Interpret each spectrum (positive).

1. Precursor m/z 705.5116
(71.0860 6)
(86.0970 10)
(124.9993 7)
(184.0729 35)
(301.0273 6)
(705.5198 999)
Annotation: Fragments with one fitting formula: 86.0970 C5H12N+, 71.0860 C5H11+.

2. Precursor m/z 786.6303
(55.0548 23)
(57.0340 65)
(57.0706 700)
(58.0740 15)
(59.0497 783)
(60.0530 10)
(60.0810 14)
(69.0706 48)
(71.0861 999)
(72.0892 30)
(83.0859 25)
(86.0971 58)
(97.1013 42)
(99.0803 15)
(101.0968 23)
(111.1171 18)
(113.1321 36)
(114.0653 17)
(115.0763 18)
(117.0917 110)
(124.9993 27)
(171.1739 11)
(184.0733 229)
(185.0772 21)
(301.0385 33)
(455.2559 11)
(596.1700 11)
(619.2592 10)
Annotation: C41H88NO12+; most likely C41H84O12 as [M+NH4]+. No structure assigned. Class: Organooxygen compounds.
Structure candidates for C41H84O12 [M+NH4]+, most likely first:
CCCCCCCCOCC(C)OCC(C)OCC(C)OCC(C)OCC(C)OCC(C)OCC(C)OCC(C)OCC(C)OCC(C)OCC(C)O (in silico) (15%)
something else (85%)
Annotated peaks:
184.0733: C9H12O4+•
117.0917: C6H13O2+
97.1013: C7H13+
71.0861: C5H11+
69.0706: C5H9+
59.0497: C3H7O+
57.0706: C4H9+
57.0340: C3H5O+

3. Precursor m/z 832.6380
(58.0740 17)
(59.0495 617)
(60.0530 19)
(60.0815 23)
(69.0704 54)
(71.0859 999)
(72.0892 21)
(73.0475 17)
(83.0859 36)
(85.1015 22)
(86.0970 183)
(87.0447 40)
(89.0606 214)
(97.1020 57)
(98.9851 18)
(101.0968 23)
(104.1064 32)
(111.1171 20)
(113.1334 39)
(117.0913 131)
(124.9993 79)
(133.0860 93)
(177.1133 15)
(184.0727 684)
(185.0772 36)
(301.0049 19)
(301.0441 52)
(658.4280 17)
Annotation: Fragments with one fitting formula: 133.0860 C6H13O3+, 117.0913 C6H13O2+, 97.1020 C7H13+, 86.0970 C5H12N+, 71.0859 C5H11+, 69.0704 C5H9+, 59.0495 C3H7O+.

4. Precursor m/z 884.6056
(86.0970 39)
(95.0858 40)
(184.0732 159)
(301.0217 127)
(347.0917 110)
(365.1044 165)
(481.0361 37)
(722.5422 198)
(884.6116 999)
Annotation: Fragments with one fitting formula: 95.0858 C7H11+, 86.0970 C5H12N+.

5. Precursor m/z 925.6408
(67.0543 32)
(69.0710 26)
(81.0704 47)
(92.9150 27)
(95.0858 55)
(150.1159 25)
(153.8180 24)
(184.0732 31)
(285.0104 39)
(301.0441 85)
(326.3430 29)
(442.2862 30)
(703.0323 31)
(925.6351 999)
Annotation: Reads as siloxane background ion. This scan alone may not settle the call.

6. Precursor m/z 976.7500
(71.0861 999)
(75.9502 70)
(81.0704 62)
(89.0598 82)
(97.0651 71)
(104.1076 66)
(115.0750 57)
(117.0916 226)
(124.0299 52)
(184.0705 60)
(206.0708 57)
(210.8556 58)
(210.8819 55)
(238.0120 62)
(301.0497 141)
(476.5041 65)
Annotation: Fragments with one fitting formula: 117.0916 C6H13O2+, 104.1076 C5H14NO+, 97.0651 C6H9O+, 89.0598 C4H9O2+, 81.0704 C6H9+, 71.0861 C5H11+.

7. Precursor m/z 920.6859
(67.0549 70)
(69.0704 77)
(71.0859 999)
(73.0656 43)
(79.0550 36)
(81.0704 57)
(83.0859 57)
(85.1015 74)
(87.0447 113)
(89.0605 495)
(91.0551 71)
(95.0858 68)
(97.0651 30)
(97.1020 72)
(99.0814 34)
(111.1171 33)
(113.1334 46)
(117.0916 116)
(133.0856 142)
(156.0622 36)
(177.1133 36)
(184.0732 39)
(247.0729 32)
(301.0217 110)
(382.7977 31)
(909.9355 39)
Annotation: Fragments with one fitting formula: 117.0916 C6H13O2+, 97.1020 C7H13+, 95.0858 C7H11+, 91.0551 C7H7+, 89.0605 C4H9O2+, 87.0447 C4H7O2+, 85.1015 C6H13+, 83.0859 C6H11+, 81.0704 C6H9+, 71.0859 C5H11+, 69.0704 C5H9+, 67.0549 C5H7+. Possible markers: 89.0605 (polyethylene glycol unit).

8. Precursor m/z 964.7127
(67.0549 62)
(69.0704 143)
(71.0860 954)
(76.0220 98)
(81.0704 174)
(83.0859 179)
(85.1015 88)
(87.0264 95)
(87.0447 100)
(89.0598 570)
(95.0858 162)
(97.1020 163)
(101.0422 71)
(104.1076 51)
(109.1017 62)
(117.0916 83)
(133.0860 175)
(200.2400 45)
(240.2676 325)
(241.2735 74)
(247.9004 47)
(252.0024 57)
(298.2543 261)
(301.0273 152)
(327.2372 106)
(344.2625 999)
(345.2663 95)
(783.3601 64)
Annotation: Best ion formula, uncertain: C48H102NO17+. This spectrum alone may not be enough to confirm it.
Annotated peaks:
298.2543: C21H32N+
133.0860: C6H13O3+
117.0916: C6H13O2+
109.1017: C8H13+
97.1020: C7H13+
95.0858: C7H11+
89.0598: C4H9O2+
87.0447: C4H7O2+
85.1015: C6H13+
83.0859: C6H11+
81.0704: C6H9+
71.0860: C5H11+
69.0704: C5H9+
67.0549: C5H7+

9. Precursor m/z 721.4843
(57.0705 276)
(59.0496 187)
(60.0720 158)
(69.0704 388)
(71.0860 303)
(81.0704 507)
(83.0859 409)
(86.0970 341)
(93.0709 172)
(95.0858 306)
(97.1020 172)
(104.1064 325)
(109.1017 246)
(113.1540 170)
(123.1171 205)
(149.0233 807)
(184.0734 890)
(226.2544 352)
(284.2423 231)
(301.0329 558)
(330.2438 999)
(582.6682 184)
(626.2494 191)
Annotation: Fragments with one fitting formula: 123.1171 C9H15+, 109.1017 C8H13+, 104.1064 C5H14NO+, 97.1020 C7H13+, 95.0858 C7H11+, 86.0970 C5H12N+, 83.0859 C6H11+, 81.0704 C6H9+, 71.0860 C5H11+, 69.0704 C5H9+, 59.0496 C3H7O+, 57.0705 C4H9+. Possible markers: 104.1064 (choline).

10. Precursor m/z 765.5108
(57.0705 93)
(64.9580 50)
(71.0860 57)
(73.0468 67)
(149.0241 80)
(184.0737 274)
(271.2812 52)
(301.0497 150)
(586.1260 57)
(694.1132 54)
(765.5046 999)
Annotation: Fragments with one fitting formula: 71.0860 C5H11+, 57.0705 C4H9+.

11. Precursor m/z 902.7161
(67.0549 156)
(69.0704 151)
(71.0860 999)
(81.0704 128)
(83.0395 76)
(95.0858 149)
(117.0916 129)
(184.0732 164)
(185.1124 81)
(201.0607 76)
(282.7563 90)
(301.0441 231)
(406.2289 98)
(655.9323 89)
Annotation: Fragments with one fitting formula: 117.0916 C6H13O2+, 95.0858 C7H11+, 81.0704 C6H9+, 71.0860 C5H11+, 69.0704 C5H9+, 67.0549 C5H7+.

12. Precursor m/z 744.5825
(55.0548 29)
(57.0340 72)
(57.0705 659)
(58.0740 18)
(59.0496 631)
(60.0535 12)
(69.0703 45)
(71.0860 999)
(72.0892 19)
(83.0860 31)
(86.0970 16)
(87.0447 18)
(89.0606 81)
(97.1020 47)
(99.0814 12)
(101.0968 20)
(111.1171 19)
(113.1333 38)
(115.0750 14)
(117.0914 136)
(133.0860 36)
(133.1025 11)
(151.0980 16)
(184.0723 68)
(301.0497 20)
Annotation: Best ion formula, uncertain: C38H82NO12+.
Annotated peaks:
117.0914: C6H13O2+
97.1020: C7H13+
89.0606: C4H9O2+
71.0860: C5H11+
69.0703: C5H9+
59.0496: C3H7O+
57.0705: C4H9+
57.0340: C3H5O+

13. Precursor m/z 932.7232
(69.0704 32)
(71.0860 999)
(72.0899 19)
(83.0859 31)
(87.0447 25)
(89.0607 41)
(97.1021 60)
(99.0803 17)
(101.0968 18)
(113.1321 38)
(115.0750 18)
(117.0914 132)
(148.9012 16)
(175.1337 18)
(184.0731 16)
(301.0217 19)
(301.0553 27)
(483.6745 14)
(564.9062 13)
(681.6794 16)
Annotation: Fragments with one fitting formula: 117.0914 C6H13O2+, 71.0860 C5H11+.

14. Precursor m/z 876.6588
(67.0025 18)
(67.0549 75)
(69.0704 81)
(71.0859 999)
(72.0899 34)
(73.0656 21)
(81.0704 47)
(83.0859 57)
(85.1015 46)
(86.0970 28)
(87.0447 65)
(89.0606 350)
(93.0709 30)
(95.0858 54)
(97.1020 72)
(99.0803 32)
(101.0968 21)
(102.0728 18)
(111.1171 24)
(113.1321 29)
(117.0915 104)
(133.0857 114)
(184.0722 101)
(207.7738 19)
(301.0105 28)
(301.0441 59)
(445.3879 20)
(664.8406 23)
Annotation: Best ion formula, uncertain: C44H94NO15+.
Annotated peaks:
133.0857: C6H13O3+
117.0915: C6H13O2+
97.1020: C7H13+
95.0858: C7H11+
89.0606: C4H9O2+
87.0447: C4H7O2+
85.1015: C6H13+
83.0859: C6H11+
81.0704: C6H9+
71.0859: C5H11+
69.0704: C5H9+
67.0549: C5H7+

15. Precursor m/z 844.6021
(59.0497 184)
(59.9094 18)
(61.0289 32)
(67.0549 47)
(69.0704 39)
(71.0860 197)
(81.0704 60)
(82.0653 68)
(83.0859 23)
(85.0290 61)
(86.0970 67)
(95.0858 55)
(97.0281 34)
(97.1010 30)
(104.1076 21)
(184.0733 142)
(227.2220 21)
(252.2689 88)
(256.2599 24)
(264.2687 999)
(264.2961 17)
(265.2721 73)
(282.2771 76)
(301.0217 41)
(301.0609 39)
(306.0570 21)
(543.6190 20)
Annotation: Fragments with one fitting formula: 95.0858 C7H11+, 86.0970 C5H12N+, 85.0290 C4H5O2+, 82.0653 C5H8N+, 81.0704 C6H9+, 71.0860 C5H11+, 59.0497 C3H7O+.

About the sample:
Organism listed for the study: Rattus norvegicus
Instrument: Thermo Q Exactive HF-X Orbitrap
This injection: method: positive ion mode, reversed phase HSS T3; material: Rat H9C2 cell line; chromatography: Reversed phase; ACQUITY UPLC HSS T3 (100 x 2.1mm,1.8um)
Title: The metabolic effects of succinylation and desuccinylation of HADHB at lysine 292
